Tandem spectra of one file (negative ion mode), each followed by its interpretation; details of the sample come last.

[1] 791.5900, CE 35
281.2467 153 <C18H33O2-> / 339.7596 121 / 350.3383 158 <C23H44NO-> / 502.4347 408 <C29H61NO3P-> / 520.4446 275 <C29H63NO4P-> / 568.1646 122 / 655.5491 162 / 726.4083 145 / 745.5823 999 <C41H82N2O7P- (loss of CH2O2)> / 791.5994 452
Interpretation: Best ion formula, uncertain: C42H84N2O9P-. Retention 5.8 min.

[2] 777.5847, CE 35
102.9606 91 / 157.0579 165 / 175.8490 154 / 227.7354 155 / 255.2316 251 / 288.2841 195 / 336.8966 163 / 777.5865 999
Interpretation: Ion formula C46H81O9-; adduct and structure open. This scan alone may not settle the call. Retention 5.8 min.

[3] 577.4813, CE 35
137.1397 363 / 236.9913 341 / 253.2158 573 <C16H29O2-> / 281.2465 916 <C18H33O2-> / 304.9117 572 / 313.2370 756 <C18H33O4-> / 577.4801 999 <C36H65O5- (precursor)>
Interpretation: Best ion formula, uncertain: C36H65O5-. This scan alone may not settle the call. Retention 5.8 min.

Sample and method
Acquired on: Obitrap ID-X Tribrid
Run type: pooled QC
Method: HILIC, negative ESI, metabolomics
This injection: material: Bone
Study: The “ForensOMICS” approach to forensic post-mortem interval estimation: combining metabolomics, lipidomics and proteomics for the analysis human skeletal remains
